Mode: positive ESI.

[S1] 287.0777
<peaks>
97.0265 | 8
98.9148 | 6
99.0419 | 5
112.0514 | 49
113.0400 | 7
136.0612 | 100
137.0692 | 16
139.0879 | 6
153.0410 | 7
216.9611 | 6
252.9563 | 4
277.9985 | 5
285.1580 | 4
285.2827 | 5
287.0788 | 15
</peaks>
Tentative formulas, best first: C13H11N4O4+ (39% of fragment height). It comes off at 78 s.

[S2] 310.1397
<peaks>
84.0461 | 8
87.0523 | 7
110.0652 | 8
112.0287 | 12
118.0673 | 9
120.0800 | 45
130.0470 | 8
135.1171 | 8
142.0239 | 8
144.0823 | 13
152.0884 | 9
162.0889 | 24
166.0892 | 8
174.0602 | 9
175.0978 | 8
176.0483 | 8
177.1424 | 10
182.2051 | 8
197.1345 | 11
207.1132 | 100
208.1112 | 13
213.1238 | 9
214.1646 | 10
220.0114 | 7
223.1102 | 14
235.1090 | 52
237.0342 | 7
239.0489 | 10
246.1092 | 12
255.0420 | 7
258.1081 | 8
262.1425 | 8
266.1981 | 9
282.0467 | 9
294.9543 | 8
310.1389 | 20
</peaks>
Best ion formula, uncertain: C14H20N3O5+. Estimated probability 0.58. It comes off at 86 s.
Chance of each structure for C14H19N3O5 [M+H]+: Ser-Phe-Gly, NC(CO)C(=O)NC(Cc1ccccc1)C(=O)NCC(=O)O: 0.35; something else: 0.65

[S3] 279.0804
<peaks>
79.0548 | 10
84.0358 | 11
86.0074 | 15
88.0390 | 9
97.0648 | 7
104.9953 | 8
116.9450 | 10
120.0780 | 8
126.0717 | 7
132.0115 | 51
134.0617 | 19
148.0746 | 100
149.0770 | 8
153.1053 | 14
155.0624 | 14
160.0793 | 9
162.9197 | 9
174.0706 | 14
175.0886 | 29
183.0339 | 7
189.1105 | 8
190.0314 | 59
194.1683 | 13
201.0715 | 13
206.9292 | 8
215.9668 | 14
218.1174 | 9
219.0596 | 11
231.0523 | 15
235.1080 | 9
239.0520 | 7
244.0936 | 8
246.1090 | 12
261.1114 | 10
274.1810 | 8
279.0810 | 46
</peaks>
Precursor loses C2H4O2 to 219.0596. Best ion formula, uncertain: C13H15N2O3S+. It comes off at 86 s.

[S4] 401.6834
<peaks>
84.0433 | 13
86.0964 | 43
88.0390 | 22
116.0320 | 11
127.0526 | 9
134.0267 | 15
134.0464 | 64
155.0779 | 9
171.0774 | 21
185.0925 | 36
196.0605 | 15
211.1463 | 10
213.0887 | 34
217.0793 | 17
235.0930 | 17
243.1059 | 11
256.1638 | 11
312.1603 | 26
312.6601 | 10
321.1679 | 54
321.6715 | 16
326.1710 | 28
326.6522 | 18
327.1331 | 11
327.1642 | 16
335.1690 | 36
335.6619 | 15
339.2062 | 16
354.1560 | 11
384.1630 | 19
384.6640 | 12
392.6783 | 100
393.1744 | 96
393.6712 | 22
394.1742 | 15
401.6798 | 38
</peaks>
Precursor loses C2H5NO2 to 326.6522. Fragments with one fitting formula: 134.0464 C5H4N5+, 88.0390 C3H6NO2+, 86.0964 C5H12N+. Commonly read as 86.0964 (leucine or isoleucine immonium), though other structures fit. It comes off at 87 s.

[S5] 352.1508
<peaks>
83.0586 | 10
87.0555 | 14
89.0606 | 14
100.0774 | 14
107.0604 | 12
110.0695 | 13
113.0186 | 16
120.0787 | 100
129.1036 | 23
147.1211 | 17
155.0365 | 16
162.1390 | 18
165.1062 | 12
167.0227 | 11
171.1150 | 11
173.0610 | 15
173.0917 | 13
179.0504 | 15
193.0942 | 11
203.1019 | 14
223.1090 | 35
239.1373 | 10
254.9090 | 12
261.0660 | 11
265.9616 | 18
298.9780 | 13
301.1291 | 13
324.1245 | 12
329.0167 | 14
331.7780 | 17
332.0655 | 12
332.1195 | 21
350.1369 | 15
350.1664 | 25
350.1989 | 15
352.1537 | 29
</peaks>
Precursor loses C5H7NO3 to 223.1090. Fragments with one fitting formula: 173.0917 C7H13N2O3+, 107.0604 C6H7N2+, 87.0555 C3H7N2O+. It comes off at 93 s.

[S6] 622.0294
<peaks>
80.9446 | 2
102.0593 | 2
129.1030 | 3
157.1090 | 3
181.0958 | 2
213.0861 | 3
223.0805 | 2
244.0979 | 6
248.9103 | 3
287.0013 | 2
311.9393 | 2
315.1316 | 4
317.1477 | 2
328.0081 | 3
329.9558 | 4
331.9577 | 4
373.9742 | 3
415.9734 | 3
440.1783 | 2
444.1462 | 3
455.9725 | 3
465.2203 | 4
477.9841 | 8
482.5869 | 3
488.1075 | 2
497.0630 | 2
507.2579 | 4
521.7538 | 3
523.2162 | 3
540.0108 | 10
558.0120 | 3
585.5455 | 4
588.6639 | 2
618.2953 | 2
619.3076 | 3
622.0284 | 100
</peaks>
Precursor loses CH2O2 + H2O to 558.0120. Fragments with one fitting formula: 129.1030 C6H13N2O+. It comes off at 97 s.

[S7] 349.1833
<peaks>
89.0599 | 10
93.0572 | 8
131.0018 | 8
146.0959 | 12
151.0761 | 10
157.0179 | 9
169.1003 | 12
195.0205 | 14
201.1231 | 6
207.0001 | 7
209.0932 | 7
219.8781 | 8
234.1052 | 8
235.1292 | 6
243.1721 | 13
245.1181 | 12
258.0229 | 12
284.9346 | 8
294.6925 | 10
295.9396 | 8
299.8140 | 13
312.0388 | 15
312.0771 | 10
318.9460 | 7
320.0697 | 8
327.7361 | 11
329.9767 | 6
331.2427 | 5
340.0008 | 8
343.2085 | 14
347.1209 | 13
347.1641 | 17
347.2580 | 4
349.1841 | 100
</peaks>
Fragments with one fitting formula: 151.0761 C9H11O2+, 146.0959 C10H12N+, 89.0599 C4H9O2+. Commonly read as 89.0599 (polyethylene glycol unit), though other structures fit. It comes off at 105 s.

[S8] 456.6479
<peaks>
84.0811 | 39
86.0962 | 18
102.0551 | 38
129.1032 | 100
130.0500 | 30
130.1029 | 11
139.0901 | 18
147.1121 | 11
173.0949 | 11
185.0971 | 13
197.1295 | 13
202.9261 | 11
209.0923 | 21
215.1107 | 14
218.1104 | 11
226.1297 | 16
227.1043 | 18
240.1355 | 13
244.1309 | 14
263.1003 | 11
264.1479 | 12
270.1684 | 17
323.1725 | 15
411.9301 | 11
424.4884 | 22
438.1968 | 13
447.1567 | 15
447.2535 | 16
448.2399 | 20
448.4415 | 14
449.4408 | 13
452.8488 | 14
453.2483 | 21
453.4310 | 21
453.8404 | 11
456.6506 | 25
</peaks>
Fragments with one fitting formula: 130.0500 C5H8NO3+, 102.0551 C4H8NO2+, 84.0811 C5H10N+. Commonly read as 84.0811 (lysine or pipecolate immonium), though other structures fit. It comes off at 129 s.

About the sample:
Source: Mus musculus
Instrument: Bruker impact HD (Q-TOF)
Material: maternal small intestine
Time: embryonic day 17.5
Data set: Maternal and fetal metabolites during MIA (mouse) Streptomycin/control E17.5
